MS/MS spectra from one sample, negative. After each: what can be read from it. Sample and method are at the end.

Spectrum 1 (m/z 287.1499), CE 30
59.0138 100 C2H3O2-
87.0087 24 C3H3O3-
89.0240 17 C3H5O3-
Assignment: Ion C14H23O6-, likely [M-H]- of C14H24O6; structure open. (p = 0.75) The spectrum may be mixed. Eluted at 1662 s.

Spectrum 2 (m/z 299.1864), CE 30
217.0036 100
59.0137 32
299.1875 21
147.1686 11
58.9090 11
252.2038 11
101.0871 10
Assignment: Best ion formula, uncertain: C16H27O5-. Another ion of the same compound would help confirm this. Much of the strong signal is not assigned to this ion. The spectrum may be mixed. Eluted at 1662 s.

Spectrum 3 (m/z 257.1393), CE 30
257.1398 100 C13H21O5- precursor
87.0085 83 C3H3O3-
239.0944 51
153.0917 50 C9H13O2-
Assignment: Best ion formula, uncertain: C13H21O5-. (p = 0.82) The spectrum may be mixed. Eluted at 1662 s.

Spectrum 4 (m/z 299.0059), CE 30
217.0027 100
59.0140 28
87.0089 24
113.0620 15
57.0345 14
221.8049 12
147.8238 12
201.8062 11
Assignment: No confident formula. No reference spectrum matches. The spectrum may be mixed. Eluted at 1662 s.

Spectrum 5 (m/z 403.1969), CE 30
59.0139 100 C2H3O2-
99.0457 27 C5H7O2-
238.0358 25
67.0086 23
Assignment: Best ion formula, uncertain: C19H31O9-. (p = 0.80) The spectrum may be mixed. Eluted at 1662 s.

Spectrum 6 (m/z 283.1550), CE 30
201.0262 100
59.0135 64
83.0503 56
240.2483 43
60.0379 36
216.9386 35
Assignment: Best ion formula, uncertain: C15H23O5-. This scan alone may not settle the call. The spectrum may be mixed. Eluted at 1662 s.

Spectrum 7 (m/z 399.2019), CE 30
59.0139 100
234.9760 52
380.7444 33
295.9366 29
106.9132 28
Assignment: Best ion formula, uncertain: C20H31O8-. Much of the strong signal is not assigned to this ion. The spectrum may be mixed. Eluted at 1663 s.

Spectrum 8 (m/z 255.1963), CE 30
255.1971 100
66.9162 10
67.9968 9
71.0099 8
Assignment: Composition C15H27O3-; not identified further. This scan alone may not settle the call. The spectrum may be mixed. Eluted at 1663 s.

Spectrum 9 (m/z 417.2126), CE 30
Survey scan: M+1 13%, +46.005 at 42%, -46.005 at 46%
59.0139 100 C2H3O2-
130.9813 26
143.9643 26
212.0215 25
Assignment: Composition C20H33O9-; not identified further. This scan alone may not settle the call. (p = 0.96). Eluted at 1663 s.

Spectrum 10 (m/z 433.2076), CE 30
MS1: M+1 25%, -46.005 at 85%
59.0139 100 C2H3O2-
113.0616 35 C6H9O2-
145.9208 32
355.4067 31
Assignment: Best ion formula, uncertain: C20H33O10-. (p = 0.75). Eluted at 1663 s.

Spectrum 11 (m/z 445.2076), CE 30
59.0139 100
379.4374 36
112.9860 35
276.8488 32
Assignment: Best ion formula, uncertain: C21H33O10-. This scan alone may not settle the call. Much of the strong signal is not assigned to this ion. The spectrum may be mixed. Eluted at 1663 s.

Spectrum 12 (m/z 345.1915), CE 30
59.0138 100 C2H3O2-
87.0087 47 C3H3O3-
141.9855 18
Assignment: Best ion formula, uncertain: C17H29O7-. (p = 0.66) The spectrum may be mixed. Eluted at 1663 s.

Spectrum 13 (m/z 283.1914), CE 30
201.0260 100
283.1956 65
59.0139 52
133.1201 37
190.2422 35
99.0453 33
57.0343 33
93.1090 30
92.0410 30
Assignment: Composition C16H27O4-; not identified further. This scan alone may not settle the call. The spectrum may be mixed. Eluted at 1663 s.

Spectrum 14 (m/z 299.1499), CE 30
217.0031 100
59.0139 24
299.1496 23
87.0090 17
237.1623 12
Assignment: Best ion formula, uncertain: C15H23O6-. Another ion of the same compound would help confirm this. Much of the strong signal is not assigned to this ion. The spectrum may be mixed. Eluted at 1664 s.

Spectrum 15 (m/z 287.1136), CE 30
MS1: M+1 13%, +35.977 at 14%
59.0140 100 C2H3O2-
287.1131 37 C13H19O7- precursor
113.0615 23 C6H9O2-
102.9632 22
87.0090 21 C3H3O3-
99.0456 19 C5H7O2-
62.0898 18
Assignment: Best ion formula, uncertain: C13H19O7-. (p = 0.56). Eluted at 1664 s.

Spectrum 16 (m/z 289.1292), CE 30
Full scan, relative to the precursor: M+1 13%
59.0139 100 C2H3O2-
289.1295 30 C13H21O7- precursor
51.0090 23 H3O3-
161.1417 23
109.1245 22
Assignment: Best ion formula, uncertain: C13H21O7-. (p = 0.75). Eluted at 1664 s.

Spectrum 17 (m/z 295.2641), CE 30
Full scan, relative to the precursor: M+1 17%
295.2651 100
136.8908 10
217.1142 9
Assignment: Best ion formula, uncertain: C19H35O2-. This scan alone may not settle the call. Eluted at 1664 s.

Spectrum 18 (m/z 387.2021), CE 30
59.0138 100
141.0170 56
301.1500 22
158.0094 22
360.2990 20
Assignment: Best ion formula, uncertain: C19H31O8-. Much of the strong signal is not assigned to this ion. The spectrum may be mixed. Eluted at 1664 s.

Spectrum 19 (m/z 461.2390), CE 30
59.0139 100 C2H3O2-
87.0090 37 C3H3O3-
61.9886 34
113.8542 23
301.1761 22
191.2375 22
Assignment: Best ion formula, uncertain: C22H37O10-. (p = 0.66) The spectrum may be mixed. Eluted at 1664 s.

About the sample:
Sample origin: Caenorhabditis elegans
Acquired on: Thermo Orbitrap ID-X Tribrid
Genotype: wild type
Material: whole worms (day 1 adults)
Method: negative mode lipidomics, C18
Time: day 1 adult
Medium: NGM plates with OP50, 51 mM NaCl
Sample metadata: sample source: C.Elegans tissue
Data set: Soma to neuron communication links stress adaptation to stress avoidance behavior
